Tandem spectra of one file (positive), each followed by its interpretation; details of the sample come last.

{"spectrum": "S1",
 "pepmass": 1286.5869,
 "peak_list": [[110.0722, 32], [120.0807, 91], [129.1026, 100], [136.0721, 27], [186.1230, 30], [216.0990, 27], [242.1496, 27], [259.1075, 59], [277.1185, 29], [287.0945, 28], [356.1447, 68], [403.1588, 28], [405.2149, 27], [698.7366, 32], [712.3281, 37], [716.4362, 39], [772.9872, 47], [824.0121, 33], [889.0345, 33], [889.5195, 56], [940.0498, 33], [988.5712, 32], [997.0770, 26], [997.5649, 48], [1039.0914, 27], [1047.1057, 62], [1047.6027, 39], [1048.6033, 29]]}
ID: Low-mass fragments fit 120.0807 C8H10N+. RT = 6.6 min

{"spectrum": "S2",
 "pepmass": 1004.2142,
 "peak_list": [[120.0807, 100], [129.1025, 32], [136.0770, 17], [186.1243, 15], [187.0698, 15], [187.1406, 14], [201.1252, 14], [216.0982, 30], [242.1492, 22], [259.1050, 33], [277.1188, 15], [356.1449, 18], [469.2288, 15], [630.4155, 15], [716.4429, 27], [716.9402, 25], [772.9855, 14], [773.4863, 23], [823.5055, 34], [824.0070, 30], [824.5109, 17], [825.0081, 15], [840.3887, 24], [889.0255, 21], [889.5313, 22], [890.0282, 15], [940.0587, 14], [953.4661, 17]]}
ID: Low-mass fragments fit 120.0807 C8H10N+. RT = 6.7 min

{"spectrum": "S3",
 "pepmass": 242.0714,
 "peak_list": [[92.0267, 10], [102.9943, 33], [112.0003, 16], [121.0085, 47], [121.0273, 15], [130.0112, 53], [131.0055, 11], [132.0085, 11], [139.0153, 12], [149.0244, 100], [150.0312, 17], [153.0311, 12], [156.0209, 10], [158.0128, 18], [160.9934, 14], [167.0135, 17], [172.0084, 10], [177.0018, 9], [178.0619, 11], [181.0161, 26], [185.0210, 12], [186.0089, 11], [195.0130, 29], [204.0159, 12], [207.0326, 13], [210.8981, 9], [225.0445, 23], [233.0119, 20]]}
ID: Losses from the precursor: NH3 to 225.0445, C4H8 to 186.0089. RT = 6.8 min

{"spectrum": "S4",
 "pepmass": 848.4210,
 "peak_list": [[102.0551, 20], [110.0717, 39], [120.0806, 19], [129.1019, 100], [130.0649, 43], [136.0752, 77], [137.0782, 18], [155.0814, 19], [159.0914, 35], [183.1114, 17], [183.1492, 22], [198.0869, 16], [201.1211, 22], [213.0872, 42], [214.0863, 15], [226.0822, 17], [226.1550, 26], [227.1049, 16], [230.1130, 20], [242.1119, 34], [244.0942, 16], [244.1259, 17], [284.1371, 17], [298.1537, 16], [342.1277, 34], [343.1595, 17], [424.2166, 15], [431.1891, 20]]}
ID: Low-mass fragments fit 130.0649 C9H8N+, 120.0806 C8H10N+, 102.0551 C4H8NO2+. RT = 6.9 min

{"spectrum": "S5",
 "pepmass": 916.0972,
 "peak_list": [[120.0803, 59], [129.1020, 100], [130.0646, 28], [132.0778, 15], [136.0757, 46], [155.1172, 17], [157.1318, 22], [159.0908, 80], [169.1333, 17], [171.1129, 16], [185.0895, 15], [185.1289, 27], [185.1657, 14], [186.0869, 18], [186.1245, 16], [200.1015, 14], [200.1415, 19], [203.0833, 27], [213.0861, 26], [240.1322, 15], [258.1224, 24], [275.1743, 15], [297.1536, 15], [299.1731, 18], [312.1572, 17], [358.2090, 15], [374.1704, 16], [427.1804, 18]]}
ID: Low-mass fragments fit 130.0646 C9H8N+, 120.0803 C8H10N+. RT = 7.1 min

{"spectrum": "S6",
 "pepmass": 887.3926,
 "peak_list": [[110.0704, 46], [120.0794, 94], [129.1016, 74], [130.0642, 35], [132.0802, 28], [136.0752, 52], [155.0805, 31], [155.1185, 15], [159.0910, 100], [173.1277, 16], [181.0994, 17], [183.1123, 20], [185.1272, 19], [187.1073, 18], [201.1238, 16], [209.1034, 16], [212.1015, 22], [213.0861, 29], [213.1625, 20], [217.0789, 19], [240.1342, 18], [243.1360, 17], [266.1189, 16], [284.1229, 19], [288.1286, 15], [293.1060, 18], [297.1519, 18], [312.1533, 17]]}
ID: Low-mass fragments fit 155.1185 C8H15N2O+. RT = 7.1 min

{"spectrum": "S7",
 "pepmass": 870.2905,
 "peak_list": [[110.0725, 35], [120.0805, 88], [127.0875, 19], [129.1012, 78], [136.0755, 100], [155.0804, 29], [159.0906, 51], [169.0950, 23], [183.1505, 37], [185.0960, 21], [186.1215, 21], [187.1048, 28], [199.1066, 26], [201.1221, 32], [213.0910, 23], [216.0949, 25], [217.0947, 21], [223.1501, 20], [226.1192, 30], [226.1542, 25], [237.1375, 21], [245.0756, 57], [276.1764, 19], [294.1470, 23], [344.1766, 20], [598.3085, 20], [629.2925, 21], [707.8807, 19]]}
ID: Low-mass fragments fit 127.0875 C6H11N2O+, 120.0805 C8H10N+. RT = 7.2 min

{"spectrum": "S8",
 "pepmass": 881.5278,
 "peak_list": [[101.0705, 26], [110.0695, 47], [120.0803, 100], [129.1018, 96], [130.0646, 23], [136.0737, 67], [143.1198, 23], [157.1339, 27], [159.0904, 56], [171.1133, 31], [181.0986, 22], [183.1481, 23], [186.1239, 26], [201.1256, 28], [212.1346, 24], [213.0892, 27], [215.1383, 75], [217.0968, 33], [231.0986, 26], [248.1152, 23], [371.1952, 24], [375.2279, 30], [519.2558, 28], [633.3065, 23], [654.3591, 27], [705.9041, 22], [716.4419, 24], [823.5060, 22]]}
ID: Low-mass fragments fit 130.0646 C9H8N+, 120.0803 C8H10N+, 101.0705 C4H9N2O+. RT = 7.3 min

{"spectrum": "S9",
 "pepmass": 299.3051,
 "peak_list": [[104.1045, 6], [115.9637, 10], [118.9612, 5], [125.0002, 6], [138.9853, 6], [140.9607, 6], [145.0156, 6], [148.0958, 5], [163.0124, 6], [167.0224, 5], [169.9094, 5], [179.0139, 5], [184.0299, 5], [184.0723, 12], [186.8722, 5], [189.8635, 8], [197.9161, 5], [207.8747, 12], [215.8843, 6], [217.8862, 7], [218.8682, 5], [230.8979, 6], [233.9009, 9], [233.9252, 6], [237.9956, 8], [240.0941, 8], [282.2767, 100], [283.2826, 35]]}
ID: Tentative composition C18H39N2O+. RT = 8.4 min.
Peak assignments: m/z 282.2767 C18H36NO+ loss of NH3

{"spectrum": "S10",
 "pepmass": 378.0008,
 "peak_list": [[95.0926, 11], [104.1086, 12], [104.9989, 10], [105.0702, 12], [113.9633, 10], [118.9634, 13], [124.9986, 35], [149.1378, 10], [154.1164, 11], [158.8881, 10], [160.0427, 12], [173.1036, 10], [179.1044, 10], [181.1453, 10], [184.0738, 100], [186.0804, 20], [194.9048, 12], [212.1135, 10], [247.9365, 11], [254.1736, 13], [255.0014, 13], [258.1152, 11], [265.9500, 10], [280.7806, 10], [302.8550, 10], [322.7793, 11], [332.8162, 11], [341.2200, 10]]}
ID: Low-mass fragments fit 105.0702 C8H9+. RT = 8.9 min

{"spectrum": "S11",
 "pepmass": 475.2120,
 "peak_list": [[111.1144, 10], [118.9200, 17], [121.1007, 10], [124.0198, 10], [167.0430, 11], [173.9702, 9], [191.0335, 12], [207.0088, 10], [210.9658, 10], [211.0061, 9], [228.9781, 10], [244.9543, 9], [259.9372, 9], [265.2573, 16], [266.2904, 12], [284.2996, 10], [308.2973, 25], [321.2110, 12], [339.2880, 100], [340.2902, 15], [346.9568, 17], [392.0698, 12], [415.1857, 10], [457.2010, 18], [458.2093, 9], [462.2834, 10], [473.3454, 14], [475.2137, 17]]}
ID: Losses from the precursor: H2O to 457.2010. Low-mass fragments fit 121.1007 C9H13+. RT = 8.9 min

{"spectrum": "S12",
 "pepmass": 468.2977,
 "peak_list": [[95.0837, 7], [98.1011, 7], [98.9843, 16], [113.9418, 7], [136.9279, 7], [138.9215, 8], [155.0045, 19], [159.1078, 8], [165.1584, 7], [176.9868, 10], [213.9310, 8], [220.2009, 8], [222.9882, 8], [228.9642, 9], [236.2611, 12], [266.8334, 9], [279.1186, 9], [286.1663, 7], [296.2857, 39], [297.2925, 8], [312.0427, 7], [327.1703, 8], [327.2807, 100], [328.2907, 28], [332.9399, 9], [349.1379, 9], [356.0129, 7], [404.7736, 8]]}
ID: Losses from the precursor: C2H8NO4P to 327.2807. RT = 8.9 min

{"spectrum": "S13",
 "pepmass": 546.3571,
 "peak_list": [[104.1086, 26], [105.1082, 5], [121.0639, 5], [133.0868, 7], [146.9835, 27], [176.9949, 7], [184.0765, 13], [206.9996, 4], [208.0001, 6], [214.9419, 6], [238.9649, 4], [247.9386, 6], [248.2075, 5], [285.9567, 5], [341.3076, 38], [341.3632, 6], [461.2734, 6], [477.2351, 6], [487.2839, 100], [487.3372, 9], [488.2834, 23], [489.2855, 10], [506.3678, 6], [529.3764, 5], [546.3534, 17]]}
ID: Tentatively the lipid LPC 18:0 (C26H54NO7P, [M+Na]+). RT = 9.5 min

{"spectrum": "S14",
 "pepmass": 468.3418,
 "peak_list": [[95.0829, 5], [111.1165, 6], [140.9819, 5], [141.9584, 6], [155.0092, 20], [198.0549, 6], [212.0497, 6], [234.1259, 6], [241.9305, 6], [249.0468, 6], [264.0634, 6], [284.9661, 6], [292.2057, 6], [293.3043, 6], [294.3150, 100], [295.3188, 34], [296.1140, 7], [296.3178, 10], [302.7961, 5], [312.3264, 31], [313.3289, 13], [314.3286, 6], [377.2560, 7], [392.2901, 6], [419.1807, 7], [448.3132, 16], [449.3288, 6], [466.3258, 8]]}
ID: Likely the lipid LPE O-18:0 (C23H50NO6P, [M+H]+). RT = 9.6 min.
Peak assignments: m/z 111.1165 C8H15+; m/z 155.0092 C3H8O5P+; m/z 294.3150 C20H40N+ loss of C3H11O6P; m/z 312.3264 C20H42NO+ loss of C3H9O5P; m/z 392.2901 C20H43NO4P+ loss of C3H8O2

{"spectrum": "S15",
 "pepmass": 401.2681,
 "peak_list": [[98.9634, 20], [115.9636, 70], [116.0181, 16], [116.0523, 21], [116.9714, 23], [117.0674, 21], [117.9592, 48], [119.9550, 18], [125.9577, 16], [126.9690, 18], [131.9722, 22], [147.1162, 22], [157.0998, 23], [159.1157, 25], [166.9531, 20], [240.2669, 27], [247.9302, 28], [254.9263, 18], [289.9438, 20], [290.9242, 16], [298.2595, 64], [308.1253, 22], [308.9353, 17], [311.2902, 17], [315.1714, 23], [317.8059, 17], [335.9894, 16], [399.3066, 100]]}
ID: Tentative composition C23H38NaO4+. This ion alone may not settle the call. Much of the strong signal is not assigned to this ion. RT = 10.2 min

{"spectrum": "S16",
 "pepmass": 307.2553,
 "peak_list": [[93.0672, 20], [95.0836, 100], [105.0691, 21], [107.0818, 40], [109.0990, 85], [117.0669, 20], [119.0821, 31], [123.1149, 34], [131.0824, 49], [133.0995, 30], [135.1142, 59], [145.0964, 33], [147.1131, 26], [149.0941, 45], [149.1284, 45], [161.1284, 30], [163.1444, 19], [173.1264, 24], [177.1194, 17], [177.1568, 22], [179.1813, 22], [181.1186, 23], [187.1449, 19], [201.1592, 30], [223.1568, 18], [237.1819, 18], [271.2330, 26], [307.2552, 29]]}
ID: Losses from the precursor: 2 H2O to 271.2330. RT = 11.3 min

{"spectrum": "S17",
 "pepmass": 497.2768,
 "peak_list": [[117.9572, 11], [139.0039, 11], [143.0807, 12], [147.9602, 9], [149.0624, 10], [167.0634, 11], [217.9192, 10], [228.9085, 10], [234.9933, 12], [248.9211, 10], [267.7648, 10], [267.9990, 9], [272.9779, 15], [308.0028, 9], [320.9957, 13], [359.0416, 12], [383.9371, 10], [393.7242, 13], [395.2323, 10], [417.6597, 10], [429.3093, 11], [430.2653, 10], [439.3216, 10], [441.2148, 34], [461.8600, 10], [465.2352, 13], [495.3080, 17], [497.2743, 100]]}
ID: Tentative composition C28H43NaO4P+. This ion alone may not settle the call. RT = 12.2 min

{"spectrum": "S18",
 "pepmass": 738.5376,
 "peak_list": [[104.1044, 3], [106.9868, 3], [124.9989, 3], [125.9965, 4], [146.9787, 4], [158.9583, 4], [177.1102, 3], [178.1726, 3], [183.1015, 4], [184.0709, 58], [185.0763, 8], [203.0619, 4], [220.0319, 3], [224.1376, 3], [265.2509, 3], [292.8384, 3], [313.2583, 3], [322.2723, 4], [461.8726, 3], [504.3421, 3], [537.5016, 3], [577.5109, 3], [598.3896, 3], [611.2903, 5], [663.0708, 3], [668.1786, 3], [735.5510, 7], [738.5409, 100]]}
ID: Tentative composition C42H77NO7P+. RT = 12.8 min

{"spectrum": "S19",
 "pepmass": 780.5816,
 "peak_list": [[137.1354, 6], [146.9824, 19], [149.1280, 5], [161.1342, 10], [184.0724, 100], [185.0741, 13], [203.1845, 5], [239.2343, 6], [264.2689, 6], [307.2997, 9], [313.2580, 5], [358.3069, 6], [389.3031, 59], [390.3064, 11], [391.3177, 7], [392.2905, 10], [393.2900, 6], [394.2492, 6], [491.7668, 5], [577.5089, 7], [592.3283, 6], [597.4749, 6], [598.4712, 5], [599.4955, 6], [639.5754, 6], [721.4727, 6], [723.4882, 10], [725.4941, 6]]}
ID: The ion is C45H83NO7P+. Class: Glycerophospholipids. This scan alone may not settle the call. RT = 13.1 min.
Peak assignments: m/z 184.0724 C5H15NO4P+; m/z 264.2689 C18H34N+; m/z 307.2997 C21H39O+; m/z 389.3031 C25H41O3+; m/z 391.3177 C25H43O3+; m/z 392.2905 C20H43NO4P+; m/z 639.5754 C43H75O3+ loss of C2H8NO4P

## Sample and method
Organism: Homo sapiens
Mass spectrometer: maXis
Method: aqueous extract, maXis
Material: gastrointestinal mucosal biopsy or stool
Study: Human dataset
Repository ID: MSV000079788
